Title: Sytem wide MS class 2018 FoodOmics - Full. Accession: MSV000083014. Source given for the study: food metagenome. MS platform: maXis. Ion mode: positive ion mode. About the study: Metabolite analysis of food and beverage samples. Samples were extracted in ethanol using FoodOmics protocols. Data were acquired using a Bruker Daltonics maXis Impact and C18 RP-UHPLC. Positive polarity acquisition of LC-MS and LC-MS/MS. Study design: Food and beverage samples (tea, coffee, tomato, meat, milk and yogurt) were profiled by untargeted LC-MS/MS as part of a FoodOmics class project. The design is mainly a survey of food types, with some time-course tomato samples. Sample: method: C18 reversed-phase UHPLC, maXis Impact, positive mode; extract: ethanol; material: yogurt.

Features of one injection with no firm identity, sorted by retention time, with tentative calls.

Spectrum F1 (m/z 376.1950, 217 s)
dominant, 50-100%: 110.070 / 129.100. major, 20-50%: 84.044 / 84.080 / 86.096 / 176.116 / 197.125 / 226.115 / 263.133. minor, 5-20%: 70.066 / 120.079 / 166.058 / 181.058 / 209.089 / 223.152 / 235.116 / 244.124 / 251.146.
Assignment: By mass alone: 86.096 C5H12N+, 84.044 C4H6NO+. Possible markers: 86.096 (leucine or isoleucine immonium), 84.044 (glutamate or glutamine fragment).

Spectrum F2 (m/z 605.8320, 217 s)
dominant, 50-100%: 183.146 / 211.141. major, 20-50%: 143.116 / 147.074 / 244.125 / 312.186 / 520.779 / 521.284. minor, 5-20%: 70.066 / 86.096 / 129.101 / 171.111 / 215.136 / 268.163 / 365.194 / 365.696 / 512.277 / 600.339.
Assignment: By mass alone: 86.096 C5H12N+, 70.066 C4H8N+.

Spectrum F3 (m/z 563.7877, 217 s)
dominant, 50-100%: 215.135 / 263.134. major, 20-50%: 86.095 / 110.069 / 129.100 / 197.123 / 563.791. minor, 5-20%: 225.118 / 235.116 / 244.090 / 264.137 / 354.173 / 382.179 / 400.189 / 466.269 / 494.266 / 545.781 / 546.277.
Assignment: Precursor loses H2O to 545.781.

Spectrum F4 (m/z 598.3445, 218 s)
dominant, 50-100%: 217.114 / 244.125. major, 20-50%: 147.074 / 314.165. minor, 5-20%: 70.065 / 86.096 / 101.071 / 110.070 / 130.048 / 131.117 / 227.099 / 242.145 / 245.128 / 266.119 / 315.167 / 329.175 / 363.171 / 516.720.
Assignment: By mass alone: 101.071 C4H9N2O+, 70.065 C4H8N+.

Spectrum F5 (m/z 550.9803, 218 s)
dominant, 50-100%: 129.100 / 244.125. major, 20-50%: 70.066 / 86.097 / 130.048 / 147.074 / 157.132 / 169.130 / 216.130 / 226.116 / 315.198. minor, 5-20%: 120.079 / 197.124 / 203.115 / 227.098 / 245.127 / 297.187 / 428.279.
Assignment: By mass alone: 86.097 C5H12N+, 70.066 C4H8N+. Possible markers: 86.097 (leucine or isoleucine immonium), 70.066 (proline immonium).

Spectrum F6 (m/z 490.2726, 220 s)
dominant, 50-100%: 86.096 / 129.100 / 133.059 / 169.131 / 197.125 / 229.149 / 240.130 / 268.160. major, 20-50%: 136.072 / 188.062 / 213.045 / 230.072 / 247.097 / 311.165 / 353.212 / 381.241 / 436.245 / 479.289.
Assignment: By mass alone: 86.096 C5H12N+. Possible markers: 86.096 (leucine or isoleucine immonium).

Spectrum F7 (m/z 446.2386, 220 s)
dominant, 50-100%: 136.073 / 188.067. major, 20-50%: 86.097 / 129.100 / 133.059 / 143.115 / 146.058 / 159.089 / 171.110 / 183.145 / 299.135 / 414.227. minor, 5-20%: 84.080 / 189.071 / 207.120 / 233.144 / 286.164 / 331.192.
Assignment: By mass alone: 86.097 C5H12N+, 84.080 C5H10N+. Possible markers: 86.097 (leucine or isoleucine immonium), 84.080 (lysine or pipecolate immonium).

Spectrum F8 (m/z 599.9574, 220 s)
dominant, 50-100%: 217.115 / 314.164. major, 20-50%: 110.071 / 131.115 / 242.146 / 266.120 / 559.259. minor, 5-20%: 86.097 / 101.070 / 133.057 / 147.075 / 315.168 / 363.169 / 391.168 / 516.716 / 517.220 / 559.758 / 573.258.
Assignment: By mass alone: 86.097 C5H12N+. Possible markers: 86.097 (leucine or isoleucine immonium).

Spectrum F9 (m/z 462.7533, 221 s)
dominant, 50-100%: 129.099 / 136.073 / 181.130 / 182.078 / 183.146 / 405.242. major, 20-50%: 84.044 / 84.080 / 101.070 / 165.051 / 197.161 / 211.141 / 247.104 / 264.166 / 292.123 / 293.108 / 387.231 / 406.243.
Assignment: By mass alone: 84.080 C5H10N+. Possible markers: 84.080 (lysine or pipecolate immonium).

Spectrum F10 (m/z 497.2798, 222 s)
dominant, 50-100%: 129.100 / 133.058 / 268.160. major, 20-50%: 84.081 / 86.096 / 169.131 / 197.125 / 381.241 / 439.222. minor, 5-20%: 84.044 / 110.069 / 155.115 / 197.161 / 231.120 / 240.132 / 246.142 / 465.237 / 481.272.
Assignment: Best ion formula, uncertain: C24H41N4O5S+.

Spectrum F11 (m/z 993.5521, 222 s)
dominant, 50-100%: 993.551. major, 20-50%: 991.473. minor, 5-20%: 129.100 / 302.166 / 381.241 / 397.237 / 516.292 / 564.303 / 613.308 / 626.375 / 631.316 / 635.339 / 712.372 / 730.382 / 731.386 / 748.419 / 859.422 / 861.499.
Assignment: Best ion formula, uncertain: C48H81N8O10S2+. Another ion of the same compound would help confirm this.

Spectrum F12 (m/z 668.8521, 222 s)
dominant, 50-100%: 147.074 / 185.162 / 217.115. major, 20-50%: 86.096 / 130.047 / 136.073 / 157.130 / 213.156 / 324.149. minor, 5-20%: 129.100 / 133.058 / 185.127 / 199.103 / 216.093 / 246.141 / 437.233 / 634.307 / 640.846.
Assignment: By mass alone: 86.096 C5H12N+. Possible markers: 86.096 (leucine or isoleucine immonium).

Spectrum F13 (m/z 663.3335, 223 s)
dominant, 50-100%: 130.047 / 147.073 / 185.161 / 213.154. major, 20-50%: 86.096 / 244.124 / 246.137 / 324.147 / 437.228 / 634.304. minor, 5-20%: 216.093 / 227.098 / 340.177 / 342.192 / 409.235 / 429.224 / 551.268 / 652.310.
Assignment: By mass alone: 86.096 C5H12N+. Possible markers: 86.096 (leucine or isoleucine immonium).

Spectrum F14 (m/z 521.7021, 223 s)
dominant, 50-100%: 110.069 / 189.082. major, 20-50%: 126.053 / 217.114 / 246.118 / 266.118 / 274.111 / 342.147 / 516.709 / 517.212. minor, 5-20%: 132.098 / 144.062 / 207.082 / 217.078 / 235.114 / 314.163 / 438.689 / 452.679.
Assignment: No confident match or formula.

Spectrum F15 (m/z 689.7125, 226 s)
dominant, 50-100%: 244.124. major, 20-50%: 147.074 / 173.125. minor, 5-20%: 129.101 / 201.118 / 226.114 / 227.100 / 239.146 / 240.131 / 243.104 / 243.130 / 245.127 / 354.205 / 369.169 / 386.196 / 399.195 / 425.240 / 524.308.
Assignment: Not annotated.

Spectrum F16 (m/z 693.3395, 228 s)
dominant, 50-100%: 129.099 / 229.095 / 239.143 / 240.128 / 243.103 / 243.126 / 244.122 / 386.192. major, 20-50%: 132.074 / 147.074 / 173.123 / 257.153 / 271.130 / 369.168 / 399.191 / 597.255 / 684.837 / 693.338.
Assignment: Unassigned.

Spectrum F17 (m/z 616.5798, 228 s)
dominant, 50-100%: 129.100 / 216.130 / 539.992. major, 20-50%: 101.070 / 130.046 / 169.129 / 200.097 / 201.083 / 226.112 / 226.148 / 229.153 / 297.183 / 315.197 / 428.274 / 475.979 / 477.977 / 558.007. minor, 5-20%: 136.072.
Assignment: Unassigned.

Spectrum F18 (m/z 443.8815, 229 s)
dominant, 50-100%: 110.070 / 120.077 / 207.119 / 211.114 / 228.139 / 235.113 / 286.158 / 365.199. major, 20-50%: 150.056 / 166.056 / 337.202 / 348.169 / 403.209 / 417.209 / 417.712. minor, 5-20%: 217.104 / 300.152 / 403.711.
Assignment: Unknown.

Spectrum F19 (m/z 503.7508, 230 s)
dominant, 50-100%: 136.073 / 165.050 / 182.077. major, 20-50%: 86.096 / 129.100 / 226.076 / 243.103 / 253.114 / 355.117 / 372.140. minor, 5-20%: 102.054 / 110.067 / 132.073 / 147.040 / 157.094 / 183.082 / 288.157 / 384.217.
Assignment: By mass alone: 86.096 C5H12N+. Possible markers: 86.096 (leucine or isoleucine immonium).

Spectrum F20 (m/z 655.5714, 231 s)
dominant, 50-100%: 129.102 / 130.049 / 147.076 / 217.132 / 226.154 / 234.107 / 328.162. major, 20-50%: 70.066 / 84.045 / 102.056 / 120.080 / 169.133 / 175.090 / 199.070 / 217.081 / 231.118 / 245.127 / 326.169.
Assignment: By mass alone: 120.080 C8H10N+, 102.056 C4H8NO2+, 84.045 C4H6NO+. Possible markers: 120.080 (phenylalanine immonium), 84.045 (glutamate or glutamine fragment).

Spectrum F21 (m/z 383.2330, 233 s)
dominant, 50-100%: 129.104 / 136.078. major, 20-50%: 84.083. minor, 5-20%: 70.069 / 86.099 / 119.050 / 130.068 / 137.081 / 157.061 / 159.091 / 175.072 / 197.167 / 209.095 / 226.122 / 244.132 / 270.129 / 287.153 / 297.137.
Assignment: By mass alone: 157.061 C6H9N2O3+.

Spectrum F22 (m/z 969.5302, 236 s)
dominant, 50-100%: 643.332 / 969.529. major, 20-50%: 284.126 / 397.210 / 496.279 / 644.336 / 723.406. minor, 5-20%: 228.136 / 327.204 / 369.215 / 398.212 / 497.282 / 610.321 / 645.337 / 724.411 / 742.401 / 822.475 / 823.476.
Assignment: Tentatively CCC(C)C(NC(=O)C(CCC(=O)O)NC(=O)CNC(=O)C1CCCN1C(=O)C(NC(=O)C(CC(N)=O)NC(=O)C(N)CC(C)C)C(C)C)C(=O)NC(C(=O)NC(CCC(=O)O)C(=O)O)C(C)C or a related isomer (C43H72N10O15, [M+H]+).
Peak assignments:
  228.136 = C10H18N3O3+
  969.529 = precursor

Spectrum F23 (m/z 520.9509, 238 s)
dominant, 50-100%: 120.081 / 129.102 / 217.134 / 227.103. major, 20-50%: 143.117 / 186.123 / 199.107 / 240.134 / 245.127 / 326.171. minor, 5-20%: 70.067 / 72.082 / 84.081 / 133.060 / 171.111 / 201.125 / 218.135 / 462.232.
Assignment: By mass alone: 120.081 C8H10N+, 84.081 C5H10N+, 72.082 C4H10N+. Possible markers: 120.081 (phenylalanine immonium).

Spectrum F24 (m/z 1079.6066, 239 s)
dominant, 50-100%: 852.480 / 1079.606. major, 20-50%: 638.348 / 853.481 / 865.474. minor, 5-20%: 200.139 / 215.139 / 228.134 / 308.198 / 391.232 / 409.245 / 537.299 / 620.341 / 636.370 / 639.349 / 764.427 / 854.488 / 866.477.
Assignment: Tentatively CCC(C)C(NC(=O)C(N)CC(N)=O)C(=O)N1CCCC1C(=O)N1CCCC1C(=O)NC(CC(C)C)C(=O)NC(C(=O)NC(CCC(N)=O)C(=O)NC(C(=O)N1CCCC1C(=O)NC(C(=O)O)C(C)C)C(C)O)C(C)O or a related isomer (C49H82N12O15, [M+H]+). Likely class: Polypeptides.
Structure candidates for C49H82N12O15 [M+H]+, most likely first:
  CCC(C)C(NC(=O)C(N)CC(N)=O)C(=O)N1CCCC1C(=O)N1CCCC1C(=O)NC(CC(C)C)C(=O)NC(C(=O)NC(CCC(N)=O)C(=O)NC(C(=O)N1CCCC1C(=O)NC(C(=O)O)C(C)C)C(C)O)C(C)O, p=23%
  none of these, p=77%
Peak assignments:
  215.139 = C10H19N2O3+
  308.198 = C16H26N3O3+
  1079.606 = precursor

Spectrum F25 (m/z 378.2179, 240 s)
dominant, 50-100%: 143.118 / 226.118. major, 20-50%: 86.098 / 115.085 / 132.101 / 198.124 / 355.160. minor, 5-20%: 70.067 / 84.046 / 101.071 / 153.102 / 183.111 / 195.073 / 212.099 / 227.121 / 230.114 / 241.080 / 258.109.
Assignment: By mass alone: 101.071 C4H9N2O+, 84.046 C4H6NO+.
